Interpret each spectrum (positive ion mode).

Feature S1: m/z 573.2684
126.091=2, 130.064=100 <C9H8N+>, 131.068=6, 166.084=3, 180.100=10, 259.106=4, 299.102=14 <C16H15N2O4+>, 300.105=3, 301.116=8, 305.111=2, 317.111=40 <C16H17N2O5+>, 318.114=7, 319.125=11 <C23H15N2+>, 320.130=3, 384.193=7, 398.208=6, 408.187=6 <C23H26N3O4+>, 426.199=27, 427.204=8, 428.207=2, 444.211=72 <C23H30N3O6+>, 445.212=20, 446.216=2, 536.113=2, 538.094=2
Annotation: Ion formula probably C32H37N4O6+. Retention 334 s.

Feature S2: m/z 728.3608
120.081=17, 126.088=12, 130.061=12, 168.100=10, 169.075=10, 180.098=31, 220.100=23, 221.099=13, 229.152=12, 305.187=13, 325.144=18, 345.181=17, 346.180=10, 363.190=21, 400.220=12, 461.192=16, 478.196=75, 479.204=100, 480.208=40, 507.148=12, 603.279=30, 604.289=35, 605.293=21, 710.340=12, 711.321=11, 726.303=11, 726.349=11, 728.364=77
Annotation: Fragments with one fitting formula: 120.081 C8H10N+. Possible markers: 120.081 (phenylalanine immonium). Formula: undetermined. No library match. Retention 333 s.

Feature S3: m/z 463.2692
111.079=56 <C7H11O+>, 119.084=67 <C9H11+>, 135.116=55 <C10H15+>, 143.086=56 <C11H11+>, 145.100=60 <C11H13+>, 149.097=68 <C10H13O+>, 157.101=100 <C12H13+>, 159.116=56 <C12H15+>, 171.116=98 <C13H15+>, 173.128=58, 175.111=52 <C12H15O+>, 180.105=53, 187.146=57, 197.138=52, 199.148=53 <C15H19+>, 219.136=65 <C14H19O2+>, 227.139=56, 235.142=60, 243.137=67 <C16H19O2+>, 245.159=56, 269.152=67 <C18H21O2+>, 279.176=52, 293.189=53, 297.177=62, 395.259=91, 403.245=53 <C24H35O5+>, 413.264=84, 431.284=55
Annotation: Ion formula probably C26H39O7+. Retention 345 s.

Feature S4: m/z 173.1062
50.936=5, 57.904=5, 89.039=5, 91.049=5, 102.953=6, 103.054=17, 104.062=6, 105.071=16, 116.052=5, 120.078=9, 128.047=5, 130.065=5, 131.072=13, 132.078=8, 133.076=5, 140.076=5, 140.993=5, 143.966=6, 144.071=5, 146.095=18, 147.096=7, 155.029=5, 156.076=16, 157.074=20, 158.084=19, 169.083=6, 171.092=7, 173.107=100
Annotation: The ion is C11H13N2+. Retention 339 s.

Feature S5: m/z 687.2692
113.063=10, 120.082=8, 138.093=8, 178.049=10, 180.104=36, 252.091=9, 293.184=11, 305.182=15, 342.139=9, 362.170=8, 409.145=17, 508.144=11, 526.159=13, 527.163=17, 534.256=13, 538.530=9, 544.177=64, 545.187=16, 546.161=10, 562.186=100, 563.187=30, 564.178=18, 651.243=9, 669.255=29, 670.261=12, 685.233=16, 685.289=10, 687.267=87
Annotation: Neutral losses: H2O to 669.255. Formula: undetermined. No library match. Retention 353 s.

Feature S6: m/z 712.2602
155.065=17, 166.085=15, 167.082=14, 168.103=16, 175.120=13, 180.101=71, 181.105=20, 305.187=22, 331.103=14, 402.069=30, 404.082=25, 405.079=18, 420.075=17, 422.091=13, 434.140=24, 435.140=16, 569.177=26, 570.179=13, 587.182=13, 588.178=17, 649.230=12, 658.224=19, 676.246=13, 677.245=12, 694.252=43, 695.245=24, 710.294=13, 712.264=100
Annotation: Neutral losses: H2O to 694.252, 3 H2O to 658.224. Formula: undetermined. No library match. Retention 355 s.

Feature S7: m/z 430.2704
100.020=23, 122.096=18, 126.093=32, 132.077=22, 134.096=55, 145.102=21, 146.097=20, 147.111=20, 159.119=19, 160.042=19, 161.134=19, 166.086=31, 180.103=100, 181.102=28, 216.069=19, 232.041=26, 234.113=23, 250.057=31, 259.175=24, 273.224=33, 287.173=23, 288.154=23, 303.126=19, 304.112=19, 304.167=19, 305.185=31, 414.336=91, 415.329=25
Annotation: Fragments with one fitting formula: 147.111 C6H15N2O2+, 146.097 C10H12N+, 134.096 C9H12N+, 126.093 C7H12NO+, 122.096 C8H12N+. Formula: undetermined. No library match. Retention 358 s.

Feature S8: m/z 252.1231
107.880=3, 108.044=33 <C6H6NO+>, 109.050=6, 110.061=7 <C6H8NO+>, 129.071=3, 135.069=5, 136.039=100 <C7H6NO2+>, 137.041=8, 138.982=3, 142.081=3, 150.051=3, 154.048=6 <C7H8NO3+>, 155.092=3, 159.115=3, 176.076=3, 185.022=3, 185.126=3, 186.016=4, 187.048=3, 187.108=3, 193.103=3, 206.117=6 <C12H16NO2+>, 234.111=58 <C13H16NO3+>, 234.150=5, 236.124=5, 243.095=3, 249.072=3, 252.121=4 <C13H18NO4+ (precursor)>
Annotation: Ion C13H18NO4+, likely [M+H]+ of C13H17NO4; structure open. Likely class: Benzene and substituted derivatives. Retention 360 s.
Ranked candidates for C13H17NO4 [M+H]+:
2-hydroxy-5-(3-methylpentanoylamino)benzoic acid, CCC(C)CC(=O)Nc1ccc(O)c(C(=O)O)c1: 18%
5-(hexanoylamino)-2-hydroxybenzoic acid, CCCCCC(=O)Nc1ccc(O)c(C(=O)O)c1: 14%
other: 68%

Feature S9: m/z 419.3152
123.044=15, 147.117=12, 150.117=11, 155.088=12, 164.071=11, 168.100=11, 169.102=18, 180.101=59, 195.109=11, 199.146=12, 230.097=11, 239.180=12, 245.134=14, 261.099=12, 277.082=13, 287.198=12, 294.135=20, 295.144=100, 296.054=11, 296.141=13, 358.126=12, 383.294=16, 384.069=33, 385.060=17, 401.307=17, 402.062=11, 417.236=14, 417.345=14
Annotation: Ion formula probably C26H43O4+. Some main peaks are unassigned, so the spectrum may be mixed. Retention 359 s.

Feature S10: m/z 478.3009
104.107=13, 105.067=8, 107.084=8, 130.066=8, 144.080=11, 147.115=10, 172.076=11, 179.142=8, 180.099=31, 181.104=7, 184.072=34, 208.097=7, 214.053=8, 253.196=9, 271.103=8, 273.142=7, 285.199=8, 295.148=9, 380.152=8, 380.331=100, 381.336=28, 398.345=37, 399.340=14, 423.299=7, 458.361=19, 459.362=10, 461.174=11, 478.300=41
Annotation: Neutral losses: SO3 to 398.345. Fragments with one fitting formula: 104.107 C5H14NO+. Formula: undetermined. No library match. Retention 357 s.

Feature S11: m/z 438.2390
119.085=8 <C9H11+>, 126.092=18 <C7H12NO+>, 130.064=100 <C9H8N+>, 131.068=17, 133.067=7, 133.103=9, 136.040=6 <C7H6NO2+>, 137.128=6, 138.092=11 <C8H12NO+>, 148.073=6, 164.070=6 <C9H10NO2+>, 166.085=16 <C9H12NO2+>, 168.102=16 <C9H14NO2+>, 169.098=9 <C8H13N2O2+>, 171.120=8, 180.099=9 <C5H14N3O4+>, 195.115=6 <C15H15+>, 197.128=6 <C10H17N2O2+>, 207.111=9 <C11H15N2O2+>, 233.076=6, 249.093=7, 269.182=6, 286.113=7, 291.170=19 <C16H23N2O3+>, 292.170=7 <C20H22NO+>, 297.110=7 <C18H17O4+>, 309.174=8, 315.139=7 <C22H19O2+>
Annotation: The ion is C25H32N3O4+. A better scan would help confirm this. Retention 361 s.

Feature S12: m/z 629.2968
123.041=9, 124.072=10, 166.086=11 <C9H12NO2+>, 168.099=14 <C7H15NNaO2+>, 180.100=66, 202.083=20, 204.061=17, 206.073=9 <C4H13N3NaO5+>, 213.110=12, 221.108=11 <C15H13N2+>, 257.100=9, 273.119=9, 273.162=9, 286.094=11, 299.199=11, 304.186=9, 305.176=10, 325.150=32, 327.133=100, 328.136=23, 329.146=18, 330.140=15, 338.079=9, 410.187=12, 491.172=12, 609.320=9, 612.210=10, 629.305=16
Annotation: Ion C33H42N4NaO7+, likely [M+Na]+ of C33H42N4O7; structure open. This ion alone may not settle the call. Retention 357 s.

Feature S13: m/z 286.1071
96.861=8, 103.053=10 <C8H7+>, 105.070=100 <C8H9+>, 106.073=12, 108.044=20 <C6H6NO+>, 110.061=10 <C6H8NO+>, 121.086=7, 136.039=79 <C7H6NO2+>, 136.078=8, 136.988=8, 137.041=19, 143.080=8, 152.074=7, 154.045=14, 158.071=8, 165.017=8 <C8H5O4+>, 165.055=13 <C9H9O3+>, 166.057=9, 172.075=13 <C11H10NO+>, 181.065=8 <C13H9O+>, 184.112=8 <C13H14N+>, 195.067=8, 212.069=10 <C13H10NO2+>, 266.968=8, 268.098=68 <C16H14NO3+>, 271.113=9, 283.149=7, 286.105=9 <C16H16NO4+ (precursor)>
Annotation: Ion C16H16NO4+, likely [M+H]+ of C16H15NO4; structure open. Retention 363 s.

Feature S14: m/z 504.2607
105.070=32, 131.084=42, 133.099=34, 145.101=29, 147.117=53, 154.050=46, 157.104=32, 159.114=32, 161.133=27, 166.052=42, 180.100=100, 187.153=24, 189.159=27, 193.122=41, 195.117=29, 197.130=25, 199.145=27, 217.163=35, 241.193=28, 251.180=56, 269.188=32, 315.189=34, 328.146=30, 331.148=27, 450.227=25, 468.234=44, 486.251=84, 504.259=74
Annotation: Neutral losses: H2O to 486.251, 3 H2O to 450.227. Fragments with one fitting formula: 161.133 C12H17+, 147.117 C11H15+, 145.101 C11H13+, 105.070 C8H9+. Ranked ion formulas (unconfirmed): C22H43NNaO8S+ (95% of fragment height). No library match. Retention 352 s.

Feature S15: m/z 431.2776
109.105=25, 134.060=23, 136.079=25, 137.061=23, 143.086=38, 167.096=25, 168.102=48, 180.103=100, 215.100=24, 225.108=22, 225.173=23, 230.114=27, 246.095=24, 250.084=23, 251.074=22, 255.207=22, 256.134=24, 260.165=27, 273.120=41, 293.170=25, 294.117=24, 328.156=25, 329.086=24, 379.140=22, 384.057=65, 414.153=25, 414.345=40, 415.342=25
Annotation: Fragments with one fitting formula: 143.086 C11H11+. Formula: undetermined. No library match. Retention 329 s.

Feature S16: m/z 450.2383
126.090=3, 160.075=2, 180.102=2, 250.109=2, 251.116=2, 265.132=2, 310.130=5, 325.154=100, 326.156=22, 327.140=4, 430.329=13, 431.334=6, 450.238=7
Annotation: Ranked ion formulas (unconfirmed): C26H32N3O4+ (76% of fragment height). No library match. Retention 336 s.

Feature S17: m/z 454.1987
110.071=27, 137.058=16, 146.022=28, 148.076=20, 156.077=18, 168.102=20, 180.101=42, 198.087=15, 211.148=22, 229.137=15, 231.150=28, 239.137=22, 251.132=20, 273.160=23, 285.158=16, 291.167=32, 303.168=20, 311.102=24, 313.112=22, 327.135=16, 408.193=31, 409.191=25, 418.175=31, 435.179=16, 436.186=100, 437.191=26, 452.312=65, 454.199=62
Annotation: Neutral losses: H2O to 436.186, 2 H2O to 418.175, CH2O2 to 408.193. Formula: undetermined. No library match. Retention 342 s.

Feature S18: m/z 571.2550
130.066=17, 135.041=8 <C3H7N2O4+>, 180.100=37, 261.066=58 <C16H9N2O2+>, 279.076=92 <C16H11N2O3+>, 280.080=16, 281.081=7, 290.129=12 <C18H16N3O+>, 293.188=8, 301.120=8, 355.258=7, 399.148=7 <C23H19N4O3+>, 400.166=11, 401.117=8, 401.162=8 <C23H21N4O3+>, 426.199=8, 428.164=19 <C30H22NO2+>, 429.161=11 <C29H21N2O2+>, 444.214=29, 445.222=11 <C26H29N4O3+>, 446.166=13 <C25H24N3O5+>, 448.144=7, 493.227=12 <C30H29N4O3+>, 535.228=8 <C32H31N4O4+>, 553.243=42 <C32H33N4O5+>, 554.243=18, 555.232=9, 571.256=100 <C32H35N4O6+ (precursor)>
Annotation: Ion C32H35N4O6+, likely [M+H]+ of C32H34N4O6; structure open. Retention 349 s.

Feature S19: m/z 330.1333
105.071=14 <C8H9+>, 107.049=64 <C7H7O+>, 108.048=15, 117.072=10, 120.088=7, 121.092=9, 131.052=9, 133.065=100 <C9H9O+>, 134.069=10, 136.039=50 <C7H6NO2+>, 137.044=8, 147.087=8, 149.095=31 <C10H13O+>, 150.099=9, 154.048=17, 159.080=13 <C11H11O+>, 159.110=8, 173.090=6, 177.090=48 <C11H13O2+>, 180.104=13, 200.073=6, 203.079=11, 218.083=10, 240.180=7, 250.119=8, 295.152=7, 312.120=45 <C18H18NO4+>, 313.121=7
Annotation: Ion C18H20NO5+, likely [M+H]+ of C18H19NO5; structure open. Retention 355 s.

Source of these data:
Source: Homo sapiens
Mass spectrometer: maXis
Study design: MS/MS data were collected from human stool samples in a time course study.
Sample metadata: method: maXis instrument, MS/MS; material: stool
Project: Human Stool Study from Human Stool
